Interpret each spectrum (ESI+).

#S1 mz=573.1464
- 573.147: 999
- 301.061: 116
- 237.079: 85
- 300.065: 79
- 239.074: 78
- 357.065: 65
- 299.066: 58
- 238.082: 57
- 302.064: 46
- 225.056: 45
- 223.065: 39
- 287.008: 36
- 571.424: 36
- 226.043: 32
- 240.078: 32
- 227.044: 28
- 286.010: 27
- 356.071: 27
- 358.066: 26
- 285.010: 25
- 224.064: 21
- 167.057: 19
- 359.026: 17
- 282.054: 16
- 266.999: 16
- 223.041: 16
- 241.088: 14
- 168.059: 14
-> No confident formula. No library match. tR 8.4 min.

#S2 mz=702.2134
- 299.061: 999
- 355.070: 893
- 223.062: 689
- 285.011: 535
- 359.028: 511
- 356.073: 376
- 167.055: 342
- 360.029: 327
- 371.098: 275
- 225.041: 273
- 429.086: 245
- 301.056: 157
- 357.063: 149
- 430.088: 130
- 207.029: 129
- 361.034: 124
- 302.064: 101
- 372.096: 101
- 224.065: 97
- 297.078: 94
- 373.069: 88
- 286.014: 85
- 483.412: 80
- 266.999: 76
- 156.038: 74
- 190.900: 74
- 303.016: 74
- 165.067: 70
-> Reads as siloxane background ion. Estimated probability 0.95. tR 9.2 min.

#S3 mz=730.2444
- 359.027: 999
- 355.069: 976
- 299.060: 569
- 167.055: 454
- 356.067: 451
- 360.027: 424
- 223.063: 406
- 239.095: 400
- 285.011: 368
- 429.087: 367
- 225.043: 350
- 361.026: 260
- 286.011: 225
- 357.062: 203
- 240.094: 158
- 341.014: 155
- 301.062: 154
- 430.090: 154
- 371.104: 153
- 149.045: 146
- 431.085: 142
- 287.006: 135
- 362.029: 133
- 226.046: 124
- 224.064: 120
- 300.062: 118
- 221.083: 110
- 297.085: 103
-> Reads as siloxane background ion. Estimated probability 0.95. tR 8.7 min.

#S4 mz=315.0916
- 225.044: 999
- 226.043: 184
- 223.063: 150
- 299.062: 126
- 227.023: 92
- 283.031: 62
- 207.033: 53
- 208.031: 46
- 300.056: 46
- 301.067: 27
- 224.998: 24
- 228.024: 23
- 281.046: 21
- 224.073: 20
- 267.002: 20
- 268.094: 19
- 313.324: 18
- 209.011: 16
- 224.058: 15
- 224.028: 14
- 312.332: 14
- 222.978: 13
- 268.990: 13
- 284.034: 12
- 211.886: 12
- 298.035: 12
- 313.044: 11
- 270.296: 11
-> Reads as siloxane background ion. Estimated probability 0.95. tR 8.7 min.

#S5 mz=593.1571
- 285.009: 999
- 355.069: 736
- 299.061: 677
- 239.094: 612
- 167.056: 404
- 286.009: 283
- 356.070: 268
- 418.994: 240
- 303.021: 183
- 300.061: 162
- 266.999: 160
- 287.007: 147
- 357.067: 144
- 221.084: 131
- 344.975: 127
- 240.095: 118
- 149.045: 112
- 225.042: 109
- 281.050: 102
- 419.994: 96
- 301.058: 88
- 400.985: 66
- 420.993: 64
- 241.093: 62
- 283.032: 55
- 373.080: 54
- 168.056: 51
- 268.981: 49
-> Small ions: 168.056 C10H6N3+, 149.045 C5H9O5+. No confident formula. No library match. tR 8.9 min.

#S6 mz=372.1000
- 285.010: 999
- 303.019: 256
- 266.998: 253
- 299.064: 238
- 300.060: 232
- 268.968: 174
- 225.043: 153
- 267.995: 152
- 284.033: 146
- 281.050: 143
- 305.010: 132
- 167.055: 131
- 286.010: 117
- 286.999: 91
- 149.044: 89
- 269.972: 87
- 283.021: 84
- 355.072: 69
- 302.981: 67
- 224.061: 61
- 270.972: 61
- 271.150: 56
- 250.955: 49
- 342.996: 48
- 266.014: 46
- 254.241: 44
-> Tentative formulas, best first: C18H18N3O4S+, score 0.09. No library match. tR 8.8 min.

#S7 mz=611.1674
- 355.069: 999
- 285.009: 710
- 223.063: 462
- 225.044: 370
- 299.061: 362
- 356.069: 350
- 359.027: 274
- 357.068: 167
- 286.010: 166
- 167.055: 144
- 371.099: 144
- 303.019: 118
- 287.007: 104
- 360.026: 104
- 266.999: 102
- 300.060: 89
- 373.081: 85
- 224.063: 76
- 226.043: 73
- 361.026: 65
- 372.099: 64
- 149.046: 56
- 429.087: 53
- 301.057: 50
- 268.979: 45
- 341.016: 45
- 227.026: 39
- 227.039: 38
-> Reads as siloxane background ion. Estimated probability 0.95. tR 8.3 min.

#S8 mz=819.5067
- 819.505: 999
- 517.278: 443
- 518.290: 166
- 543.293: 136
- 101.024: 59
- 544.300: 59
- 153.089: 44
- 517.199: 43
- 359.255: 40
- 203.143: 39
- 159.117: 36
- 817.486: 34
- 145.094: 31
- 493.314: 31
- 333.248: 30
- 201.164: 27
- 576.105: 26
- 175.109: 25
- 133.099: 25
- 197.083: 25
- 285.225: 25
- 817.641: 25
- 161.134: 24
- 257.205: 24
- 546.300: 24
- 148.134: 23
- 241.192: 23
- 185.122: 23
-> Small ions: 159.117 C12H15+, 148.134 C7H18NO2+. No confident formula. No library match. tR 8.5 min.

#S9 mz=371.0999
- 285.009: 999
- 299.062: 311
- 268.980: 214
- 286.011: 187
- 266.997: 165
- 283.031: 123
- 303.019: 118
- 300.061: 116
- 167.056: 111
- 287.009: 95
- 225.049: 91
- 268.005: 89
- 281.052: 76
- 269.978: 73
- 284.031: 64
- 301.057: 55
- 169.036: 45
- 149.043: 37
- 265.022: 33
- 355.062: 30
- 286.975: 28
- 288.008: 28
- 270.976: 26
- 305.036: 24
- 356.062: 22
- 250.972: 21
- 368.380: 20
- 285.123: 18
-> Reads as siloxane background ion. Estimated probability 0.95. tR 8.9 min.

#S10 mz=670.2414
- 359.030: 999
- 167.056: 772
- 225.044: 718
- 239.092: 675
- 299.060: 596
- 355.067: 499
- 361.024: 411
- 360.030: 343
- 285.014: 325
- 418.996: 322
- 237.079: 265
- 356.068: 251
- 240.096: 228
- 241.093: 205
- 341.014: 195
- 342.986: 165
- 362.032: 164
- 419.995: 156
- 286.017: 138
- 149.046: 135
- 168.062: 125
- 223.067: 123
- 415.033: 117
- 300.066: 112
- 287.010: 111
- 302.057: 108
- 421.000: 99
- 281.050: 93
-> Reads as siloxane background ion. Estimated probability 0.95. tR 8.9 min.

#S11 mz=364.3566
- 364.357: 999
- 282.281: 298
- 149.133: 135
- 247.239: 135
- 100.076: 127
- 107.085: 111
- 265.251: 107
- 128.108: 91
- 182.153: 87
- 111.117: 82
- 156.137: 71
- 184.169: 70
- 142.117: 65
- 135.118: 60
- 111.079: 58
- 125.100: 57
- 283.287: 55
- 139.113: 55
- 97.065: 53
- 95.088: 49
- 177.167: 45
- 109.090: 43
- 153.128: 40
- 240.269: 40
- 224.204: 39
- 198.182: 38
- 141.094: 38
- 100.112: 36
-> Small ions: 153.128 C10H17O+, 149.133 C11H17+, 111.117 C8H15+, 107.085 C8H11+, 100.112 C6H14N+, 100.076 C5H10NO+, 97.065 C6H9O+. No confident formula. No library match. tR 8.4 min.

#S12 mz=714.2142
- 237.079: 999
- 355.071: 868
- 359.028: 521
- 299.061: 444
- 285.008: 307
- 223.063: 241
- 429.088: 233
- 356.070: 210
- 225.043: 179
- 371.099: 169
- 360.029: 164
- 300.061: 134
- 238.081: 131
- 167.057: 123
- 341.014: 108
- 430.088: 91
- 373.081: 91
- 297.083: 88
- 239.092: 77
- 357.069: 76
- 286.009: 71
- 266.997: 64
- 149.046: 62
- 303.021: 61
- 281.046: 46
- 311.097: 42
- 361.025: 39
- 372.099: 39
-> Reads as siloxane background ion. Estimated probability 0.95. tR 9.3 min.

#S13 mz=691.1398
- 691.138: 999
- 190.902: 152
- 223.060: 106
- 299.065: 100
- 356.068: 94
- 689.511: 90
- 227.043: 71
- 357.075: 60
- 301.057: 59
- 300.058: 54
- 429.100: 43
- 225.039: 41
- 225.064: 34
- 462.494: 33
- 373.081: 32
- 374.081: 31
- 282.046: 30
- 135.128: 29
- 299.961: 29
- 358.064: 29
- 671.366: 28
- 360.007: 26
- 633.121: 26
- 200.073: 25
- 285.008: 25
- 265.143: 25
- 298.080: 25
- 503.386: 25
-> No confident formula. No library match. tR 9.3 min.

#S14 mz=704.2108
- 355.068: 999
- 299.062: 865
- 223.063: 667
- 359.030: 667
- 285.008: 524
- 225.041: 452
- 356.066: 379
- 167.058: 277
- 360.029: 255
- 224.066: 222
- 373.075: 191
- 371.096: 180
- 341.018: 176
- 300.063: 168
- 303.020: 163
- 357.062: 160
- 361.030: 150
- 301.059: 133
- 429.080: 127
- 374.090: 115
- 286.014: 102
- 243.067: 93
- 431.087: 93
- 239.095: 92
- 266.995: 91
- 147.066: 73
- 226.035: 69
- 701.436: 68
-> Reads as siloxane background ion. Estimated probability 0.95. tR 9.2 min.

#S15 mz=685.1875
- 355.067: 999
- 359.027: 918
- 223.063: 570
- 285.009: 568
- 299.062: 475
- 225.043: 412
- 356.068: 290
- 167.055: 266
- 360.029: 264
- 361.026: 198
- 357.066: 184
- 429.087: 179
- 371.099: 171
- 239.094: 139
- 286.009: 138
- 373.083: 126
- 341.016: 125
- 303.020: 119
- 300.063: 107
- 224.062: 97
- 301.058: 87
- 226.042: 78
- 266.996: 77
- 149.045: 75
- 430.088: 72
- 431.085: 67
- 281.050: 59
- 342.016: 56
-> Reads as siloxane background ion. Estimated probability 0.95. tR 8.7 min.

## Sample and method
Study organism: Coral
Instrument: Q Exactive
Study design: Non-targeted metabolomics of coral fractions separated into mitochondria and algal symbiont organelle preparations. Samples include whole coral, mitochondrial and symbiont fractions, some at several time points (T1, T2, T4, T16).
Study: Coral Organelles
